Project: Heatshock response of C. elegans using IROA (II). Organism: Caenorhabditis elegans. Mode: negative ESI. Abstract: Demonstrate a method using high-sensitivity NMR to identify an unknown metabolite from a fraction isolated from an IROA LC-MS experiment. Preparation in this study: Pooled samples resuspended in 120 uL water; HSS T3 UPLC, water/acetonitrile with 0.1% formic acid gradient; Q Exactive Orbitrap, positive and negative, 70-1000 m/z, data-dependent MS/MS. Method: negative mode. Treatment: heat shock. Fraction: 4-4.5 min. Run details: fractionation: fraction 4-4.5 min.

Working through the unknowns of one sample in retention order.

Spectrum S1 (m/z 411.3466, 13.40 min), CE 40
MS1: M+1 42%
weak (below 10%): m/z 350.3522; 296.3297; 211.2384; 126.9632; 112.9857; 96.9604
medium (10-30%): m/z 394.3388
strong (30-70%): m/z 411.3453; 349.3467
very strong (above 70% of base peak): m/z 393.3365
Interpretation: Mass differences fit H2O to 393.3365. Formula candidates: C25H47O4-, score 0.93. The first would be C25H48O4 as [M-H]-. Assuming C25H47O4-: fragment formulas: 393.3365 C25H45O3-, 349.3467 C24H45O-.

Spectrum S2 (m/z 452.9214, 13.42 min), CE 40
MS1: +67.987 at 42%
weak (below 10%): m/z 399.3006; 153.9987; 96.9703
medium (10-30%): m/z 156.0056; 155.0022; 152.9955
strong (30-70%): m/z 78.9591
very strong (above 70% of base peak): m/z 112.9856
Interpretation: Reads as inorganic or metal-containing ion.

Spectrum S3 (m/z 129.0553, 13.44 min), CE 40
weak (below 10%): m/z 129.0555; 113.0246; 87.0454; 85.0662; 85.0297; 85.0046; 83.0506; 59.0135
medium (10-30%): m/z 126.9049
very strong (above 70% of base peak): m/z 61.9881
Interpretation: Fragment formulas: 87.0454 C4H7O2-, 85.0297 C4H5O2-, 83.0506 C5H7O-. The ion is C6H9O3-. Some main peaks are unassigned, so the spectrum may be mixed. The spectrum may be mixed.

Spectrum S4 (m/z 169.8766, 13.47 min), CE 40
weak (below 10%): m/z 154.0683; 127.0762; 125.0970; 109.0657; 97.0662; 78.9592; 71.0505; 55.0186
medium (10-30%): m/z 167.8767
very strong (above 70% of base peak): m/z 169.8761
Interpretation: Unassigned.

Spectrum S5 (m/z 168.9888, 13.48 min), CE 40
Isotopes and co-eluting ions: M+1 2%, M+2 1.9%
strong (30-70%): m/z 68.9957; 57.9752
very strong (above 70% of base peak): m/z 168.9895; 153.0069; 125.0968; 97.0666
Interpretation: Ion formula probably C3F7-.

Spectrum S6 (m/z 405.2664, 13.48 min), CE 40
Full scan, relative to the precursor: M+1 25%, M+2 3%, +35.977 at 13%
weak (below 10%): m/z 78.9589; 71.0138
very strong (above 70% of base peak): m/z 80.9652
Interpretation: Formula candidates: C21H41O5S-, score 0.49.

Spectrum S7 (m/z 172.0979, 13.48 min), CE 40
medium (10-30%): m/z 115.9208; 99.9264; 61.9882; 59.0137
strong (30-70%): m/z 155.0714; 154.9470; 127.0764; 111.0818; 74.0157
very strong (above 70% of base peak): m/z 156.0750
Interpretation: Mass differences fit NH3 to 155.0714, CH3NO to 127.0764. The spectrum may be mixed.
